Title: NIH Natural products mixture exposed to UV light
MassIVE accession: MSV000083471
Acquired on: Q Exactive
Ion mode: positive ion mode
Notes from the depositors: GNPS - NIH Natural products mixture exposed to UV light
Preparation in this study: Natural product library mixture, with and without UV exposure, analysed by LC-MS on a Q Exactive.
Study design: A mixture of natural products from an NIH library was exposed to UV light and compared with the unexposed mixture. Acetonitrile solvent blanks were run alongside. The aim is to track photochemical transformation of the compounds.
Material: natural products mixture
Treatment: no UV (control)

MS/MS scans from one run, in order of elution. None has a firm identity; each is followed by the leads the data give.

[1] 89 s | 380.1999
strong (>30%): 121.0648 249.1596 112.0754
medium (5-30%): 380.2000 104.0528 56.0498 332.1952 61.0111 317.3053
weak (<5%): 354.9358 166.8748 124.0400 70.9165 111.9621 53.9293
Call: Likely COc1ccc(CNC(=O)C2CCN(C(=O)C(N)CCSC)CC2)cc1 (C19H29N3O3S, [M+H]+).
Assigned peaks: 380.2000 precursor | 249.1596 C14H21N2O2+ from *N1CCC(C(=O)NCc2ccc(OC)cc2)CC1 | 124.0400 C6H6NO2+ | 121.0648 C8H9O+ methoxybenzyl | 112.0754 C6H10NO+ | 104.0528 C4H10NS+ from *C(N)CCSC | 61.0111 C2H5S+ | 56.0498 C3H6N+
Possible structures for C19H29N3O3S [M+H]+ (probability): COc1ccc(CNC(=O)C2CCN(C(=O)C(N)CCSC)CC2)cc1 79% | none of these 21%

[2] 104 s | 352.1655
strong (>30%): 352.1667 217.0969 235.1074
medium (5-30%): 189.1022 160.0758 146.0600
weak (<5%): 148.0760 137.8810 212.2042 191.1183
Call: Likely CC(=O)c1ccc(NC(=O)N2CC3CC(C2)c2cccc(=O)n2C3)cc1 or a close isomer (C20H21N3O3, [M+H]+).
Assigned peaks: 352.1667 precursor | 235.1074 C12H15N2O3+ | 217.0969 C12H13N2O2+ | 191.1183 C11H15N2O+ | 189.1022 C11H13N2O+ | 160.0758 C10H10NO+ | 148.0760 C9H10NO+ | 146.0600 C9H8NO+
Possible structures for C20H21N3O3 [M+H]+ (probability): CC(=O)c1cccc(NC(=O)N2CC3CC(C2)c2cccc(=O)n2C3)c1 14% | CC(=O)c1ccc(NC(=O)N2CC3CC(C2)c2cccc(=O)n2C3)cc1 10% | none of these 76%

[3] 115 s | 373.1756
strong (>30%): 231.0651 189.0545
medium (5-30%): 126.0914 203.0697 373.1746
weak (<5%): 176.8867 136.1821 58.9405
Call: [M+H]+ of C20H24N2O5; best candidate, uncertain: Cc1c(CCC(=O)NCCCN2CCCC2=O)c(=O)oc2cc(O)ccc12.
Assigned peaks: 373.1746 precursor | 231.0651 C13H11O4+ | 203.0697 C12H11O3+ | 189.0545 C11H9O3+ | 126.0914 C7H12NO+
Possible structures for C20H24N2O5 [M+H]+ (probability): Cc1c(CCC(=O)NCCCN2CCCC2=O)c(=O)oc2cc(O)ccc12 50% | none of these 50%

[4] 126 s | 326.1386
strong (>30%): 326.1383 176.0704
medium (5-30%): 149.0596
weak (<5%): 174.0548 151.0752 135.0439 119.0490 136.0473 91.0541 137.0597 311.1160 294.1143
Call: [M+H]+ of C19H19NO4; a weak lead is Nandinine, COc1ccc2c(c1O)CN1CCc3cc4c(cc3C1C2)OCO4 or something close to it. Class: Protoberberine alkaloids and derivatives.
Assigned peaks: 326.1383 precursor | 176.0704 C10H10NO2+ | 174.0548 C10H8NO2+ | 149.0596 C9H9O2+
Possible structures for C19H19NO4 [M+H]+ (probability): COc1c(O)ccc2c1CN1CCc3cc4c(cc3C1C2)OCO4 30% | Nandinine, COc1ccc2c(c1O)CN1CCc3cc4c(cc3C1C2)OCO4 26% | COc1cc2c(cc1O)CC1c3cc4c(cc3CCN1C2)OCO4 4% | none of these 40%

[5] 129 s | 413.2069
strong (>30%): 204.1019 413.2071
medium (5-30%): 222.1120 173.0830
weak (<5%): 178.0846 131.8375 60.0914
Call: [M+H]+ of C23H28N2O5; best candidate, uncertain: Reserpiline, COC(=O)C1=COC(C)C2CN3CCc4c([nH]c5cc(OC)c(OC)cc45)C3CC12.
Assigned peaks: 413.2071 precursor | 222.1120 C12H16NO3+ | 204.1019 C12H14NO2+
Possible structures for C23H28N2O5 [M+H]+ (probability): Reserpiline, COC(=O)C1=COC(C)C2CN3CCc4c([nH]c5cc(OC)c(OC)cc45)C3CC12 59% | none of these 41%

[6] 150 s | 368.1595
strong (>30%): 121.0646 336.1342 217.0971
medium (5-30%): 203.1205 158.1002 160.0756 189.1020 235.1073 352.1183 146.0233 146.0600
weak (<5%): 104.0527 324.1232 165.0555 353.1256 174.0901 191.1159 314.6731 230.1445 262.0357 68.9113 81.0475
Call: Mass differences fit CH4O to 336.1342. Low-mass fragments fit 121.0646 C8H9O+. No formula scored well. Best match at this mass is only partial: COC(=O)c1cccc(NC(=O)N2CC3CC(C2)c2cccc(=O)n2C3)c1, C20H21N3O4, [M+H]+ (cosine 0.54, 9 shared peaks).

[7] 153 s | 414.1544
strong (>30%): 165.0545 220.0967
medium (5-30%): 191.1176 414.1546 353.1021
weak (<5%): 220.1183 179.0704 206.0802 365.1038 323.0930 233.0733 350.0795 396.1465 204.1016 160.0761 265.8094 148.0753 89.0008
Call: Likely Noscapine, COc1ccc2c(c1OC)C(=O)OC2C1c2c(cc3c(c2OC)OCO3)CCN1C (C22H23NO7, [M+H]+).
Assigned peaks: 414.1546 precursor | 353.1021 C20H17O6+ loss of C2H7NO | 220.0967 C12H14NO3+ from *C1c2c(cc3c(c2OC)OCO3)CCN1C | 165.0545 C9H9O3+
Possible structures for C22H23NO7 [M+H]+ (probability): Noscapine, COc1ccc2c(c1OC)C(=O)OC2C1c2c(cc3c(c2OC)OCO3)CCN1C 82% | COc1ccc2c(c1OC)C(=O)OC2C1Cc2c(cc3c(c2OC)OCO3)CN1C 5% | COc1ccc2c(c1OC)C(C1c3c(cc4c(c3OC)OCO4)CCN1C)OC2=O 3% | none of these 10%

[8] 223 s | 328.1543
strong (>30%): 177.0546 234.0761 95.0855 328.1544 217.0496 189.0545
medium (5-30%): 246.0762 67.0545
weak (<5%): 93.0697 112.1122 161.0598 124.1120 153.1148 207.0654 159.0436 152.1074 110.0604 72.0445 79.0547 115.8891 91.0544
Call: [M+H-H2O]+ of C19H23NO5; a weak lead is Cc1cc(=O)oc2cc(OCC(=O)NCCCOCC3CC3)ccc12 or something close to it.
Assigned peaks: 328.1544 precursor | 246.0762 C13H12NO4+ loss of C6H10 | 234.0761 C12H12NO4+ loss of C7H10 | 217.0496 C12H9O4+ | 189.0545 C11H9O3+ | 177.0546 C10H9O3+ | 95.0855 C7H11+ | 67.0545 C5H7+

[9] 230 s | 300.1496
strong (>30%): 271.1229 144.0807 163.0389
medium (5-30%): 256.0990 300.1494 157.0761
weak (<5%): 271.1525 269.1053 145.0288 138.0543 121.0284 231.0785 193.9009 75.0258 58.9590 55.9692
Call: Likely 1-quinolin-8-yl-2,3,4,9-tetrahydro-1H-pyrido[3,4-b]indole, c1cnc2c(C3NCCc4c3[nH]c3ccccc43)cccc2c1 or a close isomer (C20H17N3, [M+H]+).
Assigned peaks: 300.1494 precursor | 271.1229 C19H15N2+ loss of CH3N | 256.0990 C18H12N2+• | 157.0761 C10H9N2+ | 144.0807 C10H10N+
Possible structures for C20H17N3 [M+H]+ (probability): 1-quinolin-8-yl-2,3,4,9-tetrahydro-1H-pyrido[3,4-b]indole, c1cnc2c(C3NCCc4c3[nH]c3ccccc43)cccc2c1 16% | 1-quinolin-2-yl-2,3,4,9-tetrahydro-1H-pyrido[3,4-b]indole, c1ccc2nc(C3NCCc4c3[nH]c3ccccc43)ccc2c1 6% | none of these 78%

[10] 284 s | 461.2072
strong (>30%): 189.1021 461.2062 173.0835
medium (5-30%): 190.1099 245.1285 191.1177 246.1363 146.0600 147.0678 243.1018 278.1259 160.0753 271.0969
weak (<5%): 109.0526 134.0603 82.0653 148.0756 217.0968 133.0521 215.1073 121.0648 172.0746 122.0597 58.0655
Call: [M+H]+ of C27H28N2O5; a weak lead is Cc1c(OC(C)C(=O)N2CC3CC(C2)c2cccc(=O)n2C3)ccc2c3c(c(=O)oc12)CCC3 or something close to it.
Assigned peaks: 461.2062 precursor | 271.0969 C16H15O4+ | 246.1363 C14H18N2O2+• | 245.1285 C14H17N2O2+ | 243.1018 C15H15O3+ | 191.1177 C11H15N2O+ | 190.1099 C11H14N2O+• | 189.1021 C11H13N2O+ | 173.0835 C11H11NO+• | 160.0753 C10H10NO+ | 147.0678 C9H9NO+• | 146.0600 C9H8NO+ | 134.0603 C8H8NO+
Possible structures for C27H28N2O5 [M+H]+ (probability): Cc1c(OC(C)C(=O)N2CC3CC(C2)c2cccc(=O)n2C3)ccc2c3c(c(=O)oc12)CCC3 31% | CC(Oc1ccc2c3c(c(=O)oc2c1)CCCC3)C(=O)N1CC2CC(C1)c1cccc(=O)n1C2 (in silico) 7% | none of these 62%

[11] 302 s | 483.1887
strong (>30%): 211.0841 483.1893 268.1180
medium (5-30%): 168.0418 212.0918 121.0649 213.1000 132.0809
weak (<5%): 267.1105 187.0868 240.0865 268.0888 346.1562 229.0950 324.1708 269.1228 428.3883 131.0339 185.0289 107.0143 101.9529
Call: [M+Na]+ of C27H28N2O5; a weak lead is Cc1c(OC(C)C(=O)N2CC3CC(C2)c2cccc(=O)n2C3)ccc2c3c(c(=O)oc12)CCC3 or something close to it.
Assigned peaks: 483.1893 precursor | 268.1180 C13H18NO5+ | 267.1105 C14H16N2NaO2+ | 213.1000 C11H14N2NaO+ | 212.0918 C10H14NO4+ | 211.0841 C11H12N2NaO+ | 187.0868 C11H11N2O+ | 168.0418 C9H7NNaO+ | 132.0809 C9H10N+ | 121.0649 C8H9O+
Possible structures for C27H28N2O5 [M+Na]+ (probability): Cc1c(OC(C)C(=O)N2CC3CC(C2)c2cccc(=O)n2C3)ccc2c3c(c(=O)oc12)CCC3 13% | CC(Oc1ccc2c3c(c(=O)oc2c1)CCCC3)C(=O)N1CC2CC(C1)c1cccc(=O)n1C2 (in silico) 5% | Cc1cc(OC(C)C(=O)N2CC3CC(C2)c2cccc(=O)n2C3)c2c3c(c(=O)oc2c1)CCC3 (in silico) 4% | none of these 78%

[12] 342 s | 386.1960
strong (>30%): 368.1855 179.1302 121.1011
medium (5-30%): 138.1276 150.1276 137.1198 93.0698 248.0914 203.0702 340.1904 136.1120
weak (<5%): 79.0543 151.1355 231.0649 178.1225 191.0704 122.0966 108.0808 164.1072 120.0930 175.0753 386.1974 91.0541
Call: Likely Cc1c(C)c2ccc(OCC(=O)N3CCC4(O)CCCCC4C3)cc2oc1=O or a close isomer (C22H27NO5, [M+H]+). Class: Coumarins and derivatives.
Assigned peaks: 386.1974 precursor | 368.1855 C22H26NO4+ loss of H2O | 340.1904 C21H26NO3+ loss of CH2O2 | 248.0914 C13H14NO4+ | 203.0702 C12H11O3+ | 179.1302 C11H17NO+• | 150.1276 C10H16N+ | 138.1276 C9H16N+ | 136.1120 C9H14N+ | 121.1011 C9H13+ | 93.0698 C7H9+ | 79.0543 C6H7+

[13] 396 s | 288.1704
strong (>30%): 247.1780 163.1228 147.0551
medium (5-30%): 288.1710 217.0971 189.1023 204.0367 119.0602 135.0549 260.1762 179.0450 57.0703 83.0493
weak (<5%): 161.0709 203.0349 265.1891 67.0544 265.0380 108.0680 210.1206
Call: Low-mass fragments fit 163.1228 C10H15N2+, 135.0549 C7H7N2O+, 119.0602 C7H7N2+, 83.0493 C5H7O+, 57.0703 C4H9+. No formula scored well. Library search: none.

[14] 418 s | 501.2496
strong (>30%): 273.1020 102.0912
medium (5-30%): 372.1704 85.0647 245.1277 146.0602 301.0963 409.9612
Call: Likely CC(C)C(NC(=O)C1Cc2c([nH]c3ccccc23)C2c3ccccc3C(=O)N12)C(=O)NCC1CCCO1 or a close isomer (C29H32N4O4, [M+H]+).
Assigned peaks: 372.1704 C23H22N3O2+ | 301.0963 C19H13N2O2+ | 273.1020 C18H13N2O+ | 245.1277 C14H17N2O2+ | 146.0602 C9H8NO+ | 102.0912 C5H12NO+ | 85.0647 C5H9O+
Possible structures for C29H32N4O4 [M+H]+ (probability): CC(C)C(NC(=O)C1Cc2c([nH]c3ccccc23)C2c3ccccc3C(=O)N12)C(=O)NCC1CCCO1 84% | none of these 16%

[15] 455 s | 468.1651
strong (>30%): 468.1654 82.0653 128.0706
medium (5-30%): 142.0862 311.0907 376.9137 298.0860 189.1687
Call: [M+H]+ of C25H25NO8; a weak lead is COc1cccc(C=C2Oc3cc(OCC(=O)N4CCC(C(=O)O)CC4)ccc3C2=O)c1OC or something close to it.
Assigned peaks: 468.1654 precursor | 311.0907 C18H15O5+ | 142.0862 C7H12NO2+ | 128.0706 C6H10NO2+ | 82.0653 C5H8N+
Possible structures for C25H25NO8 [M+H]+ (probability): COc1cccc(C=C2Oc3cc(OCC(=O)N4CCC(C(=O)O)CC4)ccc3C2=O)c1OC 19% | COc1ccc(C=C2Oc3cc(OCC(=O)N4CCC(C(=O)O)CC4)ccc3C2=O)c(OC)c1 7% | COc1ccc(OC)c(C=C2Oc3cc(OCC(=O)N4CCC(C(=O)O)CC4)ccc3C2=O)c1 7% | none of these 67%
